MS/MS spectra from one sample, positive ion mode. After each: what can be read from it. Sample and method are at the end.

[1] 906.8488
67.0550,456 "C5H7+"; 69.0706,463 "C5H9+"; 71.0863,610 "C5H11+"; 81.0705,744 "C6H9+"; 83.0863,587 "C6H11+";
85.1019,487 "C6H13+"; 95.0860,777 "C7H11+"; 97.1019,401 "C7H13+"; 100.1126,278; 109.1016,552 "C8H13+";
121.1014,321 "C9H13+"; 521.4595,405 "C33H61O4+"; 605.5504,542; 607.5640,349; 633.5801,359;
635.5967,999; 661.6133,409 "C43H81O4+"; 663.6298,296 "C43H83O4+"
The ion is C57H112NO6+. Likely class: Glycerolipids. tR 1174 s.

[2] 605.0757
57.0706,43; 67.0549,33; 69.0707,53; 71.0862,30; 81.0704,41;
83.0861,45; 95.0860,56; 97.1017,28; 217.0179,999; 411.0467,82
Fragments with one fitting formula: 95.0860 C7H11+, 69.0707 C5H9+. tR 1148 s.

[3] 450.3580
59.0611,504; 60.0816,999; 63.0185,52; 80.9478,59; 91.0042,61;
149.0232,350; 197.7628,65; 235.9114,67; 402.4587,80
Fragments with one fitting formula: 60.0816 C3H10N+, 59.0611 C2H7N2+. tR 1495 s.

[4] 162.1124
60.0815,114 "C3H10N+ loss of C4H6O3"; 61.0290,24 "C2H5O2+ loss of C5H11NO"; 72.0449,40 "C3H6NO+ loss of C4H10O2"; 72.0814,35 "C4H10N+ loss of C3H6O3"; 84.0816,35 "C5H10N+ loss of C2H6O3";
85.0849,23; 85.0956,20; 88.0220,19; 102.0917,134 "C5H12NO+ loss of C2H4O2"; 103.0396,162 "C4H7O3+ loss of C3H9N";
106.0654,26; 124.1059,19; 132.0810,34; 133.0283,121; 135.0437,105;
143.1262,28; 162.1125,999 "C7H16NO3+ (precursor)"
Tentatively Carnitine, C[N+](C)(C)CC(O)CC(=O)O (C7H16NO3, [M]+). tR 1287 s.
Ranked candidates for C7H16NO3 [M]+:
- Carnitine, C[N+](C)(C)CC(O)CC(=O)O 56%
- CC(=O)OC(O)C[N+](C)(C)C (in silico) 9%
- (2-hydroxy-3-methoxy-3-oxopropyl)-trimethylazanium, COC(=O)C(O)C[N+](C)(C)C 3%
- none of these 32%

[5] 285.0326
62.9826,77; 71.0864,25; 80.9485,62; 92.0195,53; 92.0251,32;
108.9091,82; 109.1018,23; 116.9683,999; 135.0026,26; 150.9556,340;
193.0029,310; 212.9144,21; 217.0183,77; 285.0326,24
Reads as inorganic or metal-containing ion. tR 1261 s.

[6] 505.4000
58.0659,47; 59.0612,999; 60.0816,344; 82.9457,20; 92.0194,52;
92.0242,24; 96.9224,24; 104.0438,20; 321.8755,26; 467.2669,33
Tentative formulas, best first: C30H53N2O4+ (61% of fragment height). If right, neutral C30H52N2O4, [M+H]+. Under C30H53N2O4+: fragments: 60.0816 C3H10N+, 59.0612 C2H7N2+, 58.0659 C3H8N+. tR 1282 s.

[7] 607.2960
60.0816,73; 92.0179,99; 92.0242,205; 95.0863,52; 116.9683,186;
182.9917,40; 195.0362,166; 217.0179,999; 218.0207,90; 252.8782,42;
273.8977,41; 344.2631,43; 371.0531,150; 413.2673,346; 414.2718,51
Fragments with one fitting formula: 95.0863 C7H11+, 92.0242 C4H2N3+, 60.0816 C3H10N+. tR 1234 s.

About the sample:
Sample origin: Homo sapiens
MS platform: Q-Exactive MS
Study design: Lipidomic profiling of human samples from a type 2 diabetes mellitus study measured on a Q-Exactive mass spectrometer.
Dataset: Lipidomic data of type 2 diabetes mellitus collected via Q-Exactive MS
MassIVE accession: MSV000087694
